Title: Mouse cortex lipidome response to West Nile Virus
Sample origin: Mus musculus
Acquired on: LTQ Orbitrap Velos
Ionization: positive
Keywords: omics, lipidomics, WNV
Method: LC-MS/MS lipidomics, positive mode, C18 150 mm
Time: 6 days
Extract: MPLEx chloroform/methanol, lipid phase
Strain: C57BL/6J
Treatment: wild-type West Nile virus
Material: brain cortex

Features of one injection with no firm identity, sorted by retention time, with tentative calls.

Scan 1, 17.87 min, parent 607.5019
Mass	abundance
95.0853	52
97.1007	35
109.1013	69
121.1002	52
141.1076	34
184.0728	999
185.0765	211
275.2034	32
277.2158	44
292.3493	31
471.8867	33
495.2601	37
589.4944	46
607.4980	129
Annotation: Small ions: 121.1002 C9H13+, 109.1013 C8H13+, 95.0853 C7H11+.

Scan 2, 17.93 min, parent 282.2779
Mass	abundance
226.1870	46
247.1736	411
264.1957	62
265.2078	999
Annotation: Best ion formula, uncertain: C18H36NO+.

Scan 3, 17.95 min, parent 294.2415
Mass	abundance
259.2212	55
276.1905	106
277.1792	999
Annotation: Best ion formula, uncertain: C18H32NO2+. Some main peaks are unassigned, so the spectrum may be mixed.

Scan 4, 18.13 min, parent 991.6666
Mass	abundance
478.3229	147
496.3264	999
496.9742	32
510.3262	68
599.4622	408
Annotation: The ion is C48H101N2O14P2+. This scan alone may not settle the call. (p = 0.97)

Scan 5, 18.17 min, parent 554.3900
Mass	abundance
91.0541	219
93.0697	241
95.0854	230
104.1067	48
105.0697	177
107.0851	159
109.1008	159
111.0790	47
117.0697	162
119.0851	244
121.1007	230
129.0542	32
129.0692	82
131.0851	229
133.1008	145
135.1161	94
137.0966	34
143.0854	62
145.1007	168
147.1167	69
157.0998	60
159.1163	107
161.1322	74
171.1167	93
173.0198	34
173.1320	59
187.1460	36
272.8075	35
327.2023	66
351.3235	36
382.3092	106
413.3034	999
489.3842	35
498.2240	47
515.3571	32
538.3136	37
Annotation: Small ions: 173.1320 C13H17+, 171.1167 C13H15+, 161.1322 C12H17+, 159.1163 C12H15+, 147.1167 C11H15+, 145.1007 C11H13+, 143.0854 C11H11+, 135.1161 C10H15+, 133.1008 C10H13+, 131.0851 C10H11+, 129.0692 C10H9+, 121.1007 C9H13+, 119.0851 C9H11+, 117.0697 C9H9+, 109.1008 C8H13+, 107.0851 C8H11+, 105.0697 C8H9+, 95.0854 C7H11+, 93.0697 C7H9+, 91.0541 C7H7+.

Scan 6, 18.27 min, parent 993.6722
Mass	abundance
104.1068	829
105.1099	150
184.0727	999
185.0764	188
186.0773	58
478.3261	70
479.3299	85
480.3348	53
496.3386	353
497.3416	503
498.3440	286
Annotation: Best ion formula, uncertain: C48H101N2O14P2+. What was isolated is the M+2 isotope of that ion. (p = 0.75)

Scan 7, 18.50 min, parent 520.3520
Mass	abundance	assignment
104.1068	298
105.1100	90
110.0597	377
128.0704	38
184.0727	47	C5H15NO4P+
282.0728	116
307.1079	46	C16H20O4P+
313.2728	515
363.1707	999	C20H28O4P+
419.2330	950	C24H36O4P+
460.2503	118
461.2528	485
475.2959	315	C28H44O4P+ (C2H7N lost)
Annotation: Best ion formula, uncertain: C30H51NO4P+. (p = 0.75)

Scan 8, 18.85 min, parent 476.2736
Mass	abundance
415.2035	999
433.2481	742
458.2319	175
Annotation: The ion is C21H44NNaO7P+. This scan alone may not settle the call. Some main peaks are unassigned, so the spectrum may be mixed.

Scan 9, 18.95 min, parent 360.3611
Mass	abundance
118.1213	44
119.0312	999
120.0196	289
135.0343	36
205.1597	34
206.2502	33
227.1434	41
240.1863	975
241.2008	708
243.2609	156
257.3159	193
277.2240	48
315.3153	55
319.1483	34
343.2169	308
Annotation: Best ion formula, uncertain: C25H46N+.

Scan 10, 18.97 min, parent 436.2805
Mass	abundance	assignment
95.0854	143	C7H11+
98.9840	261	H4O4P+
109.1009	105	C8H13+
123.1163	73	C9H15+
124.0160	35
155.0099	999	C3H8O5P+
180.0413	58	C5H11NO4P+
184.0721	33
239.2366	146	C16H31O+
264.2681	495	C18H34N+
282.2784	775	C18H36NO+
313.2734	119	C19H37O3+
362.2445	138	C18H37NO4P+ (C3H6O2 lost)
393.2383	59	C19H38O6P+ (C2H5N lost)
418.2707	173	C21H41NO5P+ (H2O lost)
436.2777	268	precursor
Annotation: A weak lead: LPE O-16:2, C21H42NO6P, [M+H]+. (p = 0.68)

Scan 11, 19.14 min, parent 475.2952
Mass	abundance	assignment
307.1084	281	C16H20O4P+
363.1707	999	C20H28O4P+
419.2339	121	C24H36O4P+ (C4H8 lost)
Annotation: [M+H]+ of C28H43O4P; best candidate, uncertain: bis(2,4-ditert-butylphenyl) hydrogen phosphate, CC(C)(C)c1ccc(OP(=O)(O)Oc2ccc(C(C)(C)C)cc2C(C)(C)C)c(C(C)(C)C)c1. Likely class: Organic phosphoric acids and derivatives. (p = 0.59).
Structure candidates for C28H43O4P [M+H]+, most likely first: bis(2,4-ditert-butylphenyl) hydrogen phosphate, CC(C)(C)c1ccc(OP(=O)(O)Oc2ccc(C(C)(C)C)cc2C(C)(C)C)c(C(C)(C)C)c1, p=0.59 | something else, p=0.41

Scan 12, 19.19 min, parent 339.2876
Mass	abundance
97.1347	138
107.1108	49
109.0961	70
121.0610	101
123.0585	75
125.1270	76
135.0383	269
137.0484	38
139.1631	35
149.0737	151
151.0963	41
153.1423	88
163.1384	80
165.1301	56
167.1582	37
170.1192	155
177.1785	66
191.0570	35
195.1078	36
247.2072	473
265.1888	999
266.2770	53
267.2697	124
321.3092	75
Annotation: The ion is C21H39O3+. This scan alone may not settle the call. Some main peaks are unassigned, so the spectrum may be mixed.

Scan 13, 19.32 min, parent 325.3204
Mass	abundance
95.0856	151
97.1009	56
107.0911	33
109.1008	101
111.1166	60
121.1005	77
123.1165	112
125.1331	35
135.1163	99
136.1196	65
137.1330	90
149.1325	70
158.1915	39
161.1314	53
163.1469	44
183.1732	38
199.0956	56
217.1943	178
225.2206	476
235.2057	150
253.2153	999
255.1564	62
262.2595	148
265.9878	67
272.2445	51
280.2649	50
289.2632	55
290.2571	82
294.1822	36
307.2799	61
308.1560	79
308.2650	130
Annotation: Best ion formula, uncertain: C20H41N2O+. This scan alone may not settle the call.

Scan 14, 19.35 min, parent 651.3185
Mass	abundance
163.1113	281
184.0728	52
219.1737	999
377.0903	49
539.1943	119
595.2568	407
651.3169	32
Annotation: Losses from the precursor: C4H8 to 595.2568. Ranked ion formulas (unconfirmed): C30H51O15+ (score 0.86, explains 100%). If right, neutral C30H50O15, [M+H]+. Assuming C30H51O15+: assigned ions: 595.2568 C26H43O15+, 539.1943 C22H35O15+, 377.0903 C11H21O14+, 219.1737 C15H23O+, 163.1113 C11H15O+.

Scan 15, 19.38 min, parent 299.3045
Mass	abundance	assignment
95.0851	999	C7H11+
97.1010	532	C7H13+
109.1012	735	C8H13+
111.1169	601	C8H15+
118.0899	322
123.1164	565	C9H15+
137.1327	326	C10H17+
227.1648	504
245.1742	612
246.2283	892
254.2547	943
264.2396	723
274.9634	434
282.2774	976	C18H36NO+ (NH3 lost)
Annotation: C18H39N2O+; most likely C18H38N2O as [M+H]+. No structure assigned. (p = 0.74).
Structure candidates for C18H38N2O [M+H]+, most likely first: octadecanehydrazide, CCCCCCCCCCCCCCCCCC(=O)NN, p=0.06 | N-[3-(dimethylamino)propyl]tridecanamide, CCCCCCCCCCCCC(=O)NCCCN(C)C, p=0.04 | N-(4-aminobutyl)tetradecanamide, CCCCCCCCCCCCCC(=O)NCCCCN, p=0.04 | CCCCCCCCCCCCC(=O)NCCCCCN (in silico), p=0.03 | something else, p=0.83

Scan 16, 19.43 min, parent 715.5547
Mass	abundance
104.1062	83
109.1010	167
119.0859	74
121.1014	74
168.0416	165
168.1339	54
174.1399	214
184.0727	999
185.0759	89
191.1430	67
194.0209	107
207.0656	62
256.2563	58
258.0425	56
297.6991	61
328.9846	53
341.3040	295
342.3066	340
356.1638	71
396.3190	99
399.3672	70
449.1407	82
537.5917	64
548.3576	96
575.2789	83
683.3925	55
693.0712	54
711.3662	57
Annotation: Small ions: 121.1014 C9H13+, 119.0859 C9H11+, 109.1010 C8H13+, 104.1062 C5H14NO+.
